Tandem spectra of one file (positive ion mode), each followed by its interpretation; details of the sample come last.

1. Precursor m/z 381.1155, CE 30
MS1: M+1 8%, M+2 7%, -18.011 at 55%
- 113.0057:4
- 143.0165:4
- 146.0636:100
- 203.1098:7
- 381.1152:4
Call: Formula candidates: C14H25N2O6S2+ (100% of fragment height). Top candidate: [M+H]+ of C14H24N2O6S2. Under C14H25N2O6S2+: fragments: 203.1098 C10H19O2S+, 146.0636 C6H12NOS+, 113.0057 C5H5OS+. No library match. tR 399 s.

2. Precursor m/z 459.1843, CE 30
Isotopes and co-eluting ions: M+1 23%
- 51.0181:2
- 211.1306:8 C10H20NaO3+
- 373.1834:19 C16H30NaO8+
- 415.1940:69 C18H32NaO9+
- 459.1839:100 C19H32NaO11+ precursor
Call: Likely formula C19H32O11 ([M+Na]+, ion C19H32NaO11+). tR 400 s.

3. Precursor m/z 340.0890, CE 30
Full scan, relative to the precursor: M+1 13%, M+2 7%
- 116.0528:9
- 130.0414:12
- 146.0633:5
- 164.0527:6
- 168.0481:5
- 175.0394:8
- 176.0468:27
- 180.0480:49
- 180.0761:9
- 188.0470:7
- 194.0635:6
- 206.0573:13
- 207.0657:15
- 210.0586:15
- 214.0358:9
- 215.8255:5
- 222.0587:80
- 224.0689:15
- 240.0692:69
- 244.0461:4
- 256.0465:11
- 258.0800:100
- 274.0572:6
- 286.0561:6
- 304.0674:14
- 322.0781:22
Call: Losses from the precursor: H2O to 322.0781, 2 H2O to 304.0674. Formula candidates: C12H22NO6S2+ (85% of fragment height). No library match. tR 401 s.

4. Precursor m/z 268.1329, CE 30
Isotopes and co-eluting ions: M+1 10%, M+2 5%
- 59.0607:100 C2H7N2+
Call: Tentative composition C9H22N3O4S+. Another ion of the same compound would help confirm this. tR 401 s.

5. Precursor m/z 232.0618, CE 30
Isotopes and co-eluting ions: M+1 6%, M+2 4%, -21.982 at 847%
- 58.0131:1
- 141.0008:2 C6H5O2S+
- 142.0037:2
- 144.9933:9 C3H6NaO3S+
- 158.0272:2 C6H8NO2S+
- 159.0306:3
- 165.0778:1
- 214.0548:1
- 215.0931:4
- 232.0617:100 C7H15NNaO4S+ precursor
Call: [M+Na]+ of C7H15NO4S, probably 3[N-Morpholino]propane sulfonic acid, O=S(=O)(O)CCCN1CCOCC1. Another ion of the same compound would help confirm this. tR 401 s.

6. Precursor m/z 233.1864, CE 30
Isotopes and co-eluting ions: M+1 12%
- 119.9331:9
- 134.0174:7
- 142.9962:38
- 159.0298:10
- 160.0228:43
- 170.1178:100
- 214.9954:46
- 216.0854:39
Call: Tentative composition C11H25N2O3+. tR 401 s.

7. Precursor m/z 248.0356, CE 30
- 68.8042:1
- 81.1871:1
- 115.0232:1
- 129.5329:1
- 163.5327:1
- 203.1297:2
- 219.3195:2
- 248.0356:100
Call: Ion formula C7H15KNO4S+; adduct and structure open. Another ion of the same compound would help confirm this. tR 402 s.

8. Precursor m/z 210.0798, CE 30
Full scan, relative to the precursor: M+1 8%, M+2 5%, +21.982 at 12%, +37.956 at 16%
- 88.0759:2 C4H10NO+ from *N1CCOCC1
- 123.0111:2 C3H7O3S+
- 141.0004:1
- 210.0797:100 C7H16NO4S+ precursor
Call: [M+H]+ of C7H15NO4S, probably 3[N-Morpholino]propane sulfonic acid, O=S(=O)(O)CCCN1CCOCC1. tR 402 s.
Candidates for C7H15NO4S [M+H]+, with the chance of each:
3[N-Morpholino]propane sulfonic acid, O=S(=O)(O)CCCN1CCOCC1 (0.84)
something else (0.16)

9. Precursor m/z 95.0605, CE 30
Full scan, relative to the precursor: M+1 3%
- 67.0419:1
- 68.0497:14 C4H6N+
- 95.0605:100 C5H7N2+ precursor
Call: Likely formula C5H6N2 ([M+H]+, ion C5H7N2+). A better scan would help confirm this. tR 402 s.
Candidates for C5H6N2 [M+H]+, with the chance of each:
1-Vinylimidazole, C=Cn1ccnc1 (0.26)
3-Pyridinamine, Nc1cccnc1 (0.04)
something else (0.70)

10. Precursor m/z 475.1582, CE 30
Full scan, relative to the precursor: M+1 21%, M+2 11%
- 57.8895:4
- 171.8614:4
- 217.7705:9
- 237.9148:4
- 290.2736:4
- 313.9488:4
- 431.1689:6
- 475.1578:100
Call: Ion formula C22H28NaO10+; adduct and structure open. A better scan would help confirm this. tR 403 s.

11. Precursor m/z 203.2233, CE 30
- 58.0655:5 C3H8N+
- 65.0058:7
- 72.0809:9 C4H10N+
- 82.0650:3
- 84.0809:6 C5H10N+
- 93.0699:5 C7H9+
- 94.0733:8
- 97.0841:3
- 112.1121:70
- 115.1229:4 C6H15N2+
- 122.1044:5
- 129.1387:100 C7H17N2+
- 132.1496:3
- 138.1279:5
- 139.1314:23
- 203.2232:28 C10H27N4+ precursor
Call: Likely formula C10H26N4 ([M+H]+, ion C10H27N4+). The spectrum may be mixed. tR 403 s.
Candidates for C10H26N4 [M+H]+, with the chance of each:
Spermine, NCCCNCCCCNCCCN (0.30)
something else (0.70)

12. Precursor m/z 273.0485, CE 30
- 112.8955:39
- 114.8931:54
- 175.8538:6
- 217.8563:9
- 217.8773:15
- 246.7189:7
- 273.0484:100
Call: Likely inorganic or metal-containing ion. tR 404 s.

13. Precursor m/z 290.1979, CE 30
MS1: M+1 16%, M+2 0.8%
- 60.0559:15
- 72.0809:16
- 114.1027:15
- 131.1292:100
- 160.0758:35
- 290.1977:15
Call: Formula candidates: C15H24N5O+ (94% of fragment height). Top candidate: [M+H]+ of C15H23N5O. Under C15H24N5O+: fragment formulas: 160.0758 C10H10NO+, 131.1292 C5H15N4+, 114.1027 C5H12N3+, 72.0809 C4H10N+. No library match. tR 405 s.

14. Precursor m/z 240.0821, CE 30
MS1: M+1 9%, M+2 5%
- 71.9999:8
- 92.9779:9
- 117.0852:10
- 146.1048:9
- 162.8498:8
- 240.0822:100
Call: Ion formula C10H19KNOS+; adduct and structure open. Another ion of the same compound would help confirm this. tR 407 s.

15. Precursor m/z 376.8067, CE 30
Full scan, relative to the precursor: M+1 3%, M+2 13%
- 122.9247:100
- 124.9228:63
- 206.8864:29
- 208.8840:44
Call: Likely inorganic or metal-containing ion. tR 408 s.

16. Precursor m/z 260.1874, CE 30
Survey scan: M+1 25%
- 60.0559:16
- 72.0809:18 C4H10N+
- 114.1026:15 C5H12N3+
- 130.0652:29 C9H8N+
- 131.1292:100 C5H15N4+
- 260.1871:12 C14H22N5+ precursor
Call: Likely formula C14H21N5 ([M+H]+, ion C14H22N5+). tR 412 s.
Candidates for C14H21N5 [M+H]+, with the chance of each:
N=C(N)NCCCCNCc1c[nH]c2ccccc12 (0.46)
N=C(NCCCCN)NCc1c[nH]c2ccccc12 (0.08)
N=C(N)N(CCCCN)Cc1c[nH]c2ccccc12 (in silico) (0.03)
something else (0.43)

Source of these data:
Species: Arabidopsis thaliana
Instrument: Thermo Q Exactive HF hybrid Orbitrap
Sample: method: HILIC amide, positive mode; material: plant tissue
Project: Arabidopsis Nit1 knockout metabolomics
